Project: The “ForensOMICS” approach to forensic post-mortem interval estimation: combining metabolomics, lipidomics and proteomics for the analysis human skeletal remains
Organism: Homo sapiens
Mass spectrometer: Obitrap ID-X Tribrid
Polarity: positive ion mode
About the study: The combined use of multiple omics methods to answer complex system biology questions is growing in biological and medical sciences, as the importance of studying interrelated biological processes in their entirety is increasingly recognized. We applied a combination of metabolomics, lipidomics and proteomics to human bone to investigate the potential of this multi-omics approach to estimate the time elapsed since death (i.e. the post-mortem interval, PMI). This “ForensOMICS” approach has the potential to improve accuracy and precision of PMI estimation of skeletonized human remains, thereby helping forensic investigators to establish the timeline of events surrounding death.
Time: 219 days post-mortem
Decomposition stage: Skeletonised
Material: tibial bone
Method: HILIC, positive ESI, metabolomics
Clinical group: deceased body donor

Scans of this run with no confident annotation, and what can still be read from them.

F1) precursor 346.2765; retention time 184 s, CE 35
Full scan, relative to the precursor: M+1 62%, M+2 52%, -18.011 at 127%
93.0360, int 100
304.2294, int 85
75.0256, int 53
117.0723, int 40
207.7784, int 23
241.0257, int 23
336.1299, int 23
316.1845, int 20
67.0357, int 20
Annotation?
Neutral losses: C3H6 to 304.2294.

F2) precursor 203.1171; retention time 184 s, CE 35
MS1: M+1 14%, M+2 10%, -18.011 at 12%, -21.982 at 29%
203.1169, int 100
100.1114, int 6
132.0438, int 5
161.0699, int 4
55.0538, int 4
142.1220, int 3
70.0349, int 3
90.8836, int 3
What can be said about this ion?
Main product ions: 161.0699 C9H9N2O+, 132.0438 C8H6NO+. Tentative composition C12H15N2O+.

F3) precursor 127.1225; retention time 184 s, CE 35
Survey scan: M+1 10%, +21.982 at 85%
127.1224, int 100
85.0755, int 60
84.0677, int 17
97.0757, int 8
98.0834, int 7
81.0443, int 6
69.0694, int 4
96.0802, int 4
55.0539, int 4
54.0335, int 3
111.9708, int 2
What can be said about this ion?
Fragment formulas: 97.0757 C5H9N2+, 85.0755 C4H9N2+. [M+H]+ of C7H14N2; best candidate, uncertain: 2-butyl-4,5-dihydro-1H-imidazole, CCCCC1=NCCN1.
Possible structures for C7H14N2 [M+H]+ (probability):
2-butyl-4,5-dihydro-1H-imidazole, CCCCC1=NCCN1, p=0.52
4-butyl-2,3-dihydro-1H-imidazole, CCCCC1=CNCN1, p=0.05
not listed, p=0.43

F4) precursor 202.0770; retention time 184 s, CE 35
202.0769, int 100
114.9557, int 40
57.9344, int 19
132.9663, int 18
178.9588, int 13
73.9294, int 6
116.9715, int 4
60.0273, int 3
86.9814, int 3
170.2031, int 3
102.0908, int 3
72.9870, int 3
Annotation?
Reads as inorganic or metal-containing ion. The spectrum may be mixed.

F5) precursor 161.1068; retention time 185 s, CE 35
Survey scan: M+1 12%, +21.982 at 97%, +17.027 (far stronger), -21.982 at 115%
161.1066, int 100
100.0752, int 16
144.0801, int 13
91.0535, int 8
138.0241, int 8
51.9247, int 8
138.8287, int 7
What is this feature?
Fragments: 144.0801 C10H10N+, 91.0535 C7H7+. Likely formula C10H12N2 ([M+H]+, ion C10H13N2+).

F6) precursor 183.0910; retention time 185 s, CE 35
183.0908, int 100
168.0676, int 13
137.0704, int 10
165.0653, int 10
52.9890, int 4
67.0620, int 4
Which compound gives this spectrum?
Tentative composition C12H11N2+. The spectrum may be mixed.

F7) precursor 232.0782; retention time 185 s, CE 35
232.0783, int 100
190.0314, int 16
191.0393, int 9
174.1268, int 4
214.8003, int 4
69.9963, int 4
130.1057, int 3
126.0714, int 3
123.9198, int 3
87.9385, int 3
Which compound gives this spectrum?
Composition C13H14NOS+; not identified further. This scan alone may not settle the call.

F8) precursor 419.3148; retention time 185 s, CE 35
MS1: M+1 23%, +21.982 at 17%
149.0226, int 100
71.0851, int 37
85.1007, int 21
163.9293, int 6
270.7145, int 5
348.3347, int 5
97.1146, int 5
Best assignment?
Fragment formulas: 149.0226 C8H5O3+, 85.1007 C6H13+, 71.0851 C5H11+. Likely formula C26H42O4 ([M+H]+, ion C26H43O4+). Class: Benzene and substituted derivatives.
Possible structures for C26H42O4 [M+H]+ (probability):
Diisononyl phthalate, CC(C)CCCCCCOC(=O)c1ccccc1C(=O)OCCCCCCC(C)C, p=0.30
Bis(3,5,5-trimethylhexyl) phthalate, CC(CCOC(=O)c1ccccc1C(=O)OCCC(C)CC(C)(C)C)CC(C)(C)C, p=0.05
bis(2,4-dimethylheptyl) benzene-1,2-dicarboxylate, CCCC(C)CC(C)COC(=O)c1ccccc1C(=O)OCC(C)CC(C)CCC, p=0.03
not listed, p=0.62

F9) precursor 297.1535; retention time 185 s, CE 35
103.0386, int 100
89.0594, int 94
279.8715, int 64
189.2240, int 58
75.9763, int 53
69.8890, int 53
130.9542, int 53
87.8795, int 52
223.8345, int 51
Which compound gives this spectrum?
Fragment formulas: 103.0386 C4H7O3+, 89.0594 C4H9O2+. Tentative composition C12H25O8+. Some main peaks are unassigned, so the spectrum may be mixed.

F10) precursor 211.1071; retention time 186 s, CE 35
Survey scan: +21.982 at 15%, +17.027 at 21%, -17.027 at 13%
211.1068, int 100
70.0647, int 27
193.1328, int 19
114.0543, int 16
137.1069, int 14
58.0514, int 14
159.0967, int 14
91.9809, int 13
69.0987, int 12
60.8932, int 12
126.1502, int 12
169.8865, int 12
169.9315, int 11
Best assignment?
Composition C10H15N2O3+; not identified further. This scan alone may not settle the call.

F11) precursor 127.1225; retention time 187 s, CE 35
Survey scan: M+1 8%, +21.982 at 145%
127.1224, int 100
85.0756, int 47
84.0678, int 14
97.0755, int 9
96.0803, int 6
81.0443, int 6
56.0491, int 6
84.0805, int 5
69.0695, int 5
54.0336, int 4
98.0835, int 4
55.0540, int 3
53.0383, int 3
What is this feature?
Main product ions: 97.0755 C5H9N2+, 96.0803 C6H10N+, 85.0756 C4H9N2+, 84.0805 C5H10N+, 69.0695 C5H9+, 56.0491 C3H6N+. [M+H]+ of C7H14N2; best candidate, uncertain: 2-butyl-4,5-dihydro-1H-imidazole, CCCCC1=NCCN1.
Possible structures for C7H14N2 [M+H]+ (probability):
2-butyl-4,5-dihydro-1H-imidazole, CCCCC1=NCCN1, p=0.50
4-butyl-2,3-dihydro-1H-imidazole, CCCCC1=CNCN1, p=0.05
not listed, p=0.45

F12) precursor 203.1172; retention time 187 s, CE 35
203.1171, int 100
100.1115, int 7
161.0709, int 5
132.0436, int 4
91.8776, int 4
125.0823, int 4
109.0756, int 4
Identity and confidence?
Fragment formulas: 161.0709 C9H9N2O+, 132.0436 C8H6NO+, 109.0756 C6H9N2+. Tentative composition C12H15N2O+. The spectrum may be mixed.

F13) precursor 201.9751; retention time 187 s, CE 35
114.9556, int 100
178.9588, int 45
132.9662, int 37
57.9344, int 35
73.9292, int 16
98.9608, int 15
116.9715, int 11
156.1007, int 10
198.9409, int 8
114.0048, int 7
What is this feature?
Reads as inorganic or metal-containing ion. The spectrum may be mixed.

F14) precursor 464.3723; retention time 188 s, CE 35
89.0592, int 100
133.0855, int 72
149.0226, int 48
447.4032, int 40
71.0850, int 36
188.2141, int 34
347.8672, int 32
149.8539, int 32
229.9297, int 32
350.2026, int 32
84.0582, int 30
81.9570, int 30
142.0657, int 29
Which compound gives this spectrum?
Composition C28H50NO4+; not identified further. The spectrum may be mixed.

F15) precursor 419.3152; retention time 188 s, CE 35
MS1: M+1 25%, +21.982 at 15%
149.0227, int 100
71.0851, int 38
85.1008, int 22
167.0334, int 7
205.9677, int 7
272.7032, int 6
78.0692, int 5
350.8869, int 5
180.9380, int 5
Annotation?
Assigned ions: 167.0334 C8H7O4+, 149.0227 C8H5O3+, 85.1008 C6H13+, 71.0851 C5H11+. Likely formula C26H42O4 ([M+H]+, ion C26H43O4+). Class: Benzene and substituted derivatives.
Possible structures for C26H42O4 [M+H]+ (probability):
Diisononyl phthalate, CC(C)CCCCCCOC(=O)c1ccccc1C(=O)OCCCCCCC(C)C, p=0.30
Bis(3,5,5-trimethylhexyl) phthalate, CC(CCOC(=O)c1ccccc1C(=O)OCCC(C)CC(C)(C)C)CC(C)(C)C, p=0.05
bis(2,4-dimethylheptyl) benzene-1,2-dicarboxylate, CCCC(C)CC(C)COC(=O)c1ccccc1C(=O)OCC(C)CC(C)CCC, p=0.03
not listed, p=0.62

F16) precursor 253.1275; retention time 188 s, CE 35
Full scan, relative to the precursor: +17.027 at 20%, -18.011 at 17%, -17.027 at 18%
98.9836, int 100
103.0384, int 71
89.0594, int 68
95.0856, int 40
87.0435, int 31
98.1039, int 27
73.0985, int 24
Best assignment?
Fragment formulas: 103.0384 C4H7O3+, 89.0594 C4H9O2+. Likely formula C10H20O7 ([M+H]+, ion C10H21O7+).
Possible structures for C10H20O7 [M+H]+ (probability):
O=C(CO)OCCOCCOCCOCCO, p=0.15
not listed, p=0.85
